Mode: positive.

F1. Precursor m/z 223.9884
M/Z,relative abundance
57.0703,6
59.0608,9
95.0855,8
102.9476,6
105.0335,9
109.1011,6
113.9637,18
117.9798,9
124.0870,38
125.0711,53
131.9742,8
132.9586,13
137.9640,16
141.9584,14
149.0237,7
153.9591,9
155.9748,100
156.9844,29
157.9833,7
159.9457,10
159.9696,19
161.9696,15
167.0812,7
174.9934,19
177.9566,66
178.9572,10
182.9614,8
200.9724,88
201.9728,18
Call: Reads as inorganic or metal-containing ion. Confidence 0.80. Observed at 324 s.

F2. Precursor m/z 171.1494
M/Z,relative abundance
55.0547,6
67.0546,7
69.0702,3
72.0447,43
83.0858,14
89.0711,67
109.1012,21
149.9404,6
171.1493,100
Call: [M+H]+ of C9H18N2O; a weak lead is 3-Cyclohexyl-1,1-dimethylurea, CN(C)C(=O)NC1CCCCC1 or something close to it. Confidence 0.55. Observed at 325 s.
Ranked candidates for C9H18N2O [M+H]+: 3-Cyclohexyl-1,1-dimethylurea, CN(C)C(=O)NC1CCCCC1 0.42; none of these 0.58
Annotated peaks: 171.1493 C9H19N2O+ (precursor); 109.1012 C8H13+ (loss of CH6N2O); 89.0711 C3H9N2O+ (loss of C6H10); 83.0858 C6H11+ (loss of C3H8N2O); 72.0447 C3H6NO+ (loss of C6H13N); 69.0702 C5H9+; 67.0546 C5H7+; 55.0547 C4H7+

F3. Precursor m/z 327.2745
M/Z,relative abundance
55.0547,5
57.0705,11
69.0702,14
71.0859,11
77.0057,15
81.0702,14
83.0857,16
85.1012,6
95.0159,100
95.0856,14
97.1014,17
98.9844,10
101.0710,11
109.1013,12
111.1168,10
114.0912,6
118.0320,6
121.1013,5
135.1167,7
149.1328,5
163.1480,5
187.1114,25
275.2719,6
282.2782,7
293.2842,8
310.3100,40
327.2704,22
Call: By mass alone: 149.1328 C11H17+, 111.1168 C8H15+, 101.0710 C4H9N2O+, 97.1014 C7H13+, 85.1012 C6H13+, 83.0857 C6H11+, 81.0702 C6H9+, 71.0859 C5H11+, 69.0702 C5H9+, 57.0705 C4H9+, 55.0547 C4H7+. Observed at 324 s.

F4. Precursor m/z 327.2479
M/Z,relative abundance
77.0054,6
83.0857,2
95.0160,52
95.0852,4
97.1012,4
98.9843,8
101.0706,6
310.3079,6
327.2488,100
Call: Ion formula C17H36NaO4+; adduct and structure open. This ion alone may not settle the call. Observed at 320 s.

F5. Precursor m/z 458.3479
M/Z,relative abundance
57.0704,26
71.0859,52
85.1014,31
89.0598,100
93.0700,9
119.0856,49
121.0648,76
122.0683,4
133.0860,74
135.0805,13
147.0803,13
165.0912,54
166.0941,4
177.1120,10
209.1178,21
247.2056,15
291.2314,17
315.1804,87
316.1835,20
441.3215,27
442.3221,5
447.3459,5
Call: [M+NH4]+ of C25H44O6; a weak lead is CCCCCCCCCc1ccc(OCCOCCOCCOCCOCCO)cc1 or something close to it. Class: Benzene and substituted derivatives. Confidence 0.51. Observed at 322 s.
Ranked candidates for C25H44O6 [M+NH4]+: CCCCCCC(C)(C)c1ccc(OCCOCCOCCOCCOCCO)cc1 0.28; CCCCCCCCCc1ccc(OCCOCCOCCOCCOCCO)cc1 0.14; none of these 0.58
Annotated peaks: 441.3215 C25H45O6+ (loss of NH3); 315.1804 C16H27O6+; 247.2056 C17H27O+; 209.1178 C12H17O3+; 165.0912 C10H13O2+; 147.0803 C10H11O+; 135.0805 C9H11O+; 121.0648 C8H9O+; 119.0856 C9H11+; 93.0700 C7H9+; 85.1014 C6H13+; 71.0859 C5H11+; 57.0704 C4H9+

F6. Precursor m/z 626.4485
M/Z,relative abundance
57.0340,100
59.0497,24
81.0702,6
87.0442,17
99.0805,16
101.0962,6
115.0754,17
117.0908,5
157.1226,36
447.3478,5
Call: Likely formula C31H60O11 ([M+NH4]+, ion C31H64NO11+). Confidence 0.87. Observed at 323 s.
Annotated peaks: 447.3478 C28H47O4+; 157.1226 C9H17O2+; 117.0908 C6H13O2+; 115.0754 C6H11O2+; 101.0962 C6H13O+; 99.0805 C6H11O+; 87.0442 C4H7O2+; 81.0702 C6H9+; 59.0497 C3H7O+; 57.0340 C3H5O+

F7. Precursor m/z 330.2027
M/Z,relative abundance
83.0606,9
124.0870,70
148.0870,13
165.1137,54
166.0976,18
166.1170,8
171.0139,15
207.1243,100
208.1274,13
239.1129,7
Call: Tentative formulas, best first: C15H28N3O5+ 0.10. By mass alone: 83.0606 C4H7N2+. Observed at 321 s.

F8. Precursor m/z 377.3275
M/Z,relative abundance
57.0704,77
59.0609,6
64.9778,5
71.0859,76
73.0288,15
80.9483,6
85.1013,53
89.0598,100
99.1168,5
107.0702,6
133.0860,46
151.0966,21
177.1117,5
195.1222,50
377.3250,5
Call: Likely formula C21H44O5 ([M+H]+, ion C21H45O5+). Confidence 0.74. Observed at 326 s.
Ranked candidates for C21H44O5 [M+H]+: 2-[2-[2-(2-tridecoxyethoxy)ethoxy]ethoxy]ethanol, CCCCCCCCCCCCCOCCOCCOCCOCCO 0.44; none of these 0.56
Annotated peaks: 377.3250 C21H45O5+ (precursor); 195.1222 C8H19O5+; 151.0966 C6H15O4+; 107.0702 C4H11O3+; 99.1168 C7H15+; 85.1013 C6H13+; 73.0288 C3H5O2+; 71.0859 C5H11+; 57.0704 C4H9+

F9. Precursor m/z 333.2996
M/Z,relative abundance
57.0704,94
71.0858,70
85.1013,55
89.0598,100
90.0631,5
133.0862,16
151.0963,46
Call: [M+H]+ of C19H40O4; a weak lead is 2-[2-(2-tridecoxyethoxy)ethoxy]ethanol, CCCCCCCCCCCCCOCCOCCOCCO or something close to it. Class: Organooxygen compounds. Confidence 0.65. Observed at 326 s.
Ranked candidates for C19H40O4 [M+H]+: 2-[2-(2-tridecoxyethoxy)ethoxy]ethanol, CCCCCCCCCCCCCOCCOCCOCCO 0.65; 2-[2-[2-(11-methyldodecoxy)ethoxy]ethoxy]ethanol, CC(C)CCCCCCCCCCOCCOCCOCCO 0.04; none of these 0.31
Annotated peaks: 151.0963 C6H15O4+; 85.1013 C6H13+; 71.0858 C5H11+; 57.0704 C4H9+

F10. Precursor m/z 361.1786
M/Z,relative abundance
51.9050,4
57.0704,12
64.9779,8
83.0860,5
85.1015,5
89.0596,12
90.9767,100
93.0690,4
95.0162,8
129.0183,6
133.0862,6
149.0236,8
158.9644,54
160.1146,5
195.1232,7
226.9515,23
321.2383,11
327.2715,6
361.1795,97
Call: By mass alone: 89.0596 C4H9O2+, 85.1015 C6H13+, 83.0860 C6H11+, 57.0704 C4H9+. Observed at 324 s.

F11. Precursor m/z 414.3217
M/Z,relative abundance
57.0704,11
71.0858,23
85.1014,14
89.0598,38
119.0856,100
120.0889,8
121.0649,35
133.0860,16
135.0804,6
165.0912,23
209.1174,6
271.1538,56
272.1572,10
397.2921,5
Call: [M+NH4]+ of C23H40O5; a weak lead is nonoxynol 4, CCCCCCCCCc1ccc(OCCOCCOCCOCCO)cc1 or something close to it. Confidence 0.51. Observed at 322 s.
Ranked candidates for C23H40O5 [M+NH4]+: CCCCCCC(C)(C)c1ccc(OCCOCCOCCOCCO)cc1 0.30; nonoxynol 4, CCCCCCCCCc1ccc(OCCOCCOCCOCCO)cc1 0.19; none of these 0.51
Annotated peaks: 397.2921 C23H41O5+ (loss of NH3); 271.1538 C14H23O5+; 209.1174 C12H17O3+; 165.0912 C10H13O2+; 135.0804 C9H11O+; 121.0649 C8H9O+; 119.0856 C9H11+; 85.1014 C6H13+; 71.0858 C5H11+; 57.0704 C4H9+

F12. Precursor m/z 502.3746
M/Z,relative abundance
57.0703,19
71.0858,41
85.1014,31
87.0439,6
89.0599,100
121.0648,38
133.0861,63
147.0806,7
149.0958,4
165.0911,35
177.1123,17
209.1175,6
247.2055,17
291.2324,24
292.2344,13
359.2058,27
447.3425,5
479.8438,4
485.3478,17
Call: [M+NH4]+ of C27H48O7; a weak lead is CCCCCCCCCc1ccc(OCCOCCOCCOCCOCCOCCO)cc1 or something close to it. Class: Benzene and substituted derivatives. Confidence 0.51. Observed at 322 s.
Ranked candidates for C27H48O7 [M+NH4]+: CCCCCCC(C)(C)c1ccc(OCCOCCOCCOCCOCCOCCO)cc1 0.21; CCCCCCCCCc1ccc(OCCOCCOCCOCCOCCOCCO)cc1 0.14; none of these 0.65
Annotated peaks: 485.3478 C27H49O7+ (loss of NH3); 359.2058 C18H31O7+; 247.2055 C17H27O+; 209.1175 C12H17O3+; 165.0911 C10H13O2+; 149.0958 C10H13O+; 147.0806 C10H11O+; 121.0648 C8H9O+; 87.0439 C4H7O2+; 85.1014 C6H13+; 71.0858 C5H11+; 57.0703 C4H9+

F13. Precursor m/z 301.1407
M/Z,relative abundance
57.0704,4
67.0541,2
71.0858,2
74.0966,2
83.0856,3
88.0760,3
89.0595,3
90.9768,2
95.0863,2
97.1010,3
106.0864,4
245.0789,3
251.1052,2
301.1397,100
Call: Ion formula probably C16H22NaO4+. A better scan would help confirm this. Confidence 0.68. Observed at 319 s.
Annotated peaks: 301.1397 C16H22NaO4+ (precursor); 245.0789 C12H14NaO4+ (loss of C4H8); 97.1010 C7H13+; 95.0863 C7H11+; 83.0856 C6H11+; 71.0858 C5H11+; 67.0541 C5H7+; 57.0704 C4H9+

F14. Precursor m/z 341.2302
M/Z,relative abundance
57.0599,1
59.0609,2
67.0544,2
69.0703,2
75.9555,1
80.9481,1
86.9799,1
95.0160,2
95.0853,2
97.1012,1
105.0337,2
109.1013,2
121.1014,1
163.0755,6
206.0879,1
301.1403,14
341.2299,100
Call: Ion formula C17H34NaO5+; adduct and structure open. This ion alone may not settle the call. Observed at 322 s.

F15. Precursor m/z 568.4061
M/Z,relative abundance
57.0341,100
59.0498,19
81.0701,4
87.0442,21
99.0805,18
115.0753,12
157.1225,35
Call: Likely formula C28H54O10 ([M+NH4]+, ion C28H58NO10+). Confidence 0.85. Observed at 319 s.
Annotated peaks: 157.1225 C9H17O2+; 115.0753 C6H11O2+; 99.0805 C6H11O+; 87.0442 C4H7O2+; 81.0701 C6H9+; 59.0498 C3H7O+; 57.0341 C3H5O+

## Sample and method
Instrument: Q Exactive
Method: C18 RP UHPLC, positive LC-MS/MS, Q Exactive
Run type: blank
Project: Kulomo-related molecule 94NPD1
